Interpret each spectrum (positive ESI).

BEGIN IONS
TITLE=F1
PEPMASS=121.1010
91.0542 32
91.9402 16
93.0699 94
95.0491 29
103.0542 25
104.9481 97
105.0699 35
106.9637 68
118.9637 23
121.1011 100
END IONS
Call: Fragment formulas: 105.0699 C8H9+, 93.0699 C7H9+, 91.0542 C7H7+. Ion formula C9H13+; adduct and structure open. RT = 17.7 min

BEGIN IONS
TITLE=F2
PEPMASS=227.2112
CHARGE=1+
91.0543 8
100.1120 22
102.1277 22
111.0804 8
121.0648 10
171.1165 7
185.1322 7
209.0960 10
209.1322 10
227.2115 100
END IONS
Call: Ion C13H27N2O+, likely [M+H]+ of C13H26N2O; structure open. This scan alone may not settle the call. RT = 17.8 min.
Structure candidates for C13H26N2O [M+H]+, most likely first: 8% 1-cyclohexyl-3-(3-methylpentan-2-yl)urea, CCC(C)C(C)NC(=O)NC1CCCCC1 | 5% 1-cyclohexyl-3-(3,3-dimethylbutan-2-yl)urea, CC(NC(=O)NC1CCCCC1)C(C)(C)C | 87% none of these

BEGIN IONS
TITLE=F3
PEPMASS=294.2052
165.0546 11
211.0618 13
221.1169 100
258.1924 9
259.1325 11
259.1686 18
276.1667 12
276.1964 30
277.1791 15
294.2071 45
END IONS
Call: Main product ions: 276.1964 C17H26NO2+, 259.1686 C17H23O2+, 221.1169 C13H17O3+. Ion C17H28NO3+, likely [M+H]+ of C17H27NO3; structure open. RT = 18.0 min

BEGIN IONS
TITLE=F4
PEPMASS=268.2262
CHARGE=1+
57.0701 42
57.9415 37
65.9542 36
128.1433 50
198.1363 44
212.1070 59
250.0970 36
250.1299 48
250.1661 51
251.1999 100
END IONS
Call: Assigned ions: 251.1999 C16H27O2+, 128.1433 C8H18N+. Tentative composition C16H30NO2+. RT = 18.8 min

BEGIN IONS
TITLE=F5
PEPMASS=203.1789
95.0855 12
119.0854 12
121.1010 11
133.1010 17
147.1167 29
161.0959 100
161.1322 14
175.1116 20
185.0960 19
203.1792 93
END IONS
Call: Fragment formulas: 161.1322 C12H17+, 147.1167 C11H15+, 133.1010 C10H13+, 119.0854 C9H11+. Ion formula C15H23+; adduct and structure open. RT = 18.8 min

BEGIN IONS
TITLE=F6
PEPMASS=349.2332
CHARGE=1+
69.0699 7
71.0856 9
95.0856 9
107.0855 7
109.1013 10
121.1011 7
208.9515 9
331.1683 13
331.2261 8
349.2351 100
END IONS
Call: Low-mass fragments fit 121.1011 C9H13+, 109.1013 C8H13+, 107.0855 C8H11+, 95.0856 C7H11+, 71.0856 C5H11+. RT = 19.3 min

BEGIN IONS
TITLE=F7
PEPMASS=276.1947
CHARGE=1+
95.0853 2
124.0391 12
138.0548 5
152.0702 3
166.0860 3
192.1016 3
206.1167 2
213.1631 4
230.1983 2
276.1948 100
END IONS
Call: Main product ions: 138.0548 C7H8NO2+, 124.0391 C6H6NO2+. Ion C17H26NO2+, likely [M+H]+ of C17H25NO2; structure open. RT = 19.9 min.
Structure candidates for C17H25NO2 [M+H]+, most likely first: 17% CCC1C2c3c(cc[nH]c3=O)OC1(C)CC(C)CC2C | 11% CCC1Oc2cc[nH]c(=O)c2C2C(C)CC(C)CC12C | 3% Menthyl anthranilate, CC1CCC(C(C)C)C(OC(=O)c2ccccc2N)C1 | 69% none of these

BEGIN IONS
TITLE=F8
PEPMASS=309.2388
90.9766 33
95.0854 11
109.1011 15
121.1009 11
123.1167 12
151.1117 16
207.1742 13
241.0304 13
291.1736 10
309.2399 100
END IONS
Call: Low-mass fragments fit 109.1011 C8H13+, 95.0854 C7H11+. RT = 20.1 min

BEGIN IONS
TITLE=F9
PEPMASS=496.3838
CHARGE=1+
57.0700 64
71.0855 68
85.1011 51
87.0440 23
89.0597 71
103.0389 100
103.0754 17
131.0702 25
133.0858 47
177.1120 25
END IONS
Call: Fragment formulas: 133.0858 C6H13O3+, 103.0389 C4H7O3+, 89.0597 C4H9O2+, 85.1011 C6H13+, 71.0855 C5H11+, 57.0700 C4H9+. Tentatively CCCCCCCCCCCCCOCCOCCOCCOCCOCCOCC(=O)O or a related isomer (C25H50O8, [M+NH4]+). Likely class: Carboxylic acids and derivatives. RT = 20.6 min.
Structure candidates for C25H50O8 [M+NH4]+, most likely first: 60% CCCCCCCCCCCCCOCCOCCOCCOCCOCCOCC(=O)O | 40% none of these

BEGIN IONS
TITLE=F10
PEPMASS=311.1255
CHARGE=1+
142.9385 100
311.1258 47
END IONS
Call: Candidate ion formulas, none certain: C13H28O2PS2+ (score 0.11, explains 77%). RT = 21.2 min

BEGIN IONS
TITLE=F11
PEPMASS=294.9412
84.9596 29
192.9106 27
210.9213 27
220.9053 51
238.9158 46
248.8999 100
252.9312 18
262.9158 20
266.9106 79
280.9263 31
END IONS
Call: Likely inorganic or metal-containing ion. RT = 24.7 min

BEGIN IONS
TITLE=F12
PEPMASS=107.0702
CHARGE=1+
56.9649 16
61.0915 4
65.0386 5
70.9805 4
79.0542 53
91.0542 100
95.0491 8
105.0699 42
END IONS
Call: Unassigned. RT = 25.5 min

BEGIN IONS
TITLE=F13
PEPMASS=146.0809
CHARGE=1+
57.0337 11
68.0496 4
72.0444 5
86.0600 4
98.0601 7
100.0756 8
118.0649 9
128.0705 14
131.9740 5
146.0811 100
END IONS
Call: Peaks explained: 128.0705 C6H10NO2+, 100.0756 C5H10NO+, 98.0601 C5H8NO+, 57.0337 C3H5O+. Ion C6H12NO3+, likely [M+H]+ of C6H11NO3; structure open. RT = 26.7 min

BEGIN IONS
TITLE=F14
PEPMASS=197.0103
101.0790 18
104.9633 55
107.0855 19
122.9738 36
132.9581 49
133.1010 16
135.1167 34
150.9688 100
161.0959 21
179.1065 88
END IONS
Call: Precursor loses C2H6O to 150.9688. RT = 27.1 min

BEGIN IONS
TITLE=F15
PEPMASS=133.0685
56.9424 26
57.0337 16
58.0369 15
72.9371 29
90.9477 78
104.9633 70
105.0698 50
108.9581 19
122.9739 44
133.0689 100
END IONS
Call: Precursor loses C2H5NO2 to 58.0369. Low-mass fragments fit 57.0337 C3H5O+. RT = 27.2 min

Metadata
MS platform: Q Exactive HF
Study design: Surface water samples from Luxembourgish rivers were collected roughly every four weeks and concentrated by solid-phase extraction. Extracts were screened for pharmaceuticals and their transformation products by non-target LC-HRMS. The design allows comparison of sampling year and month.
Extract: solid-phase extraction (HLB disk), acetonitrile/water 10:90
Method: LC-HRMS Q Exactive HF, positive mode
Setting: river, Luxembourg monitoring
Material: river surface water
Project: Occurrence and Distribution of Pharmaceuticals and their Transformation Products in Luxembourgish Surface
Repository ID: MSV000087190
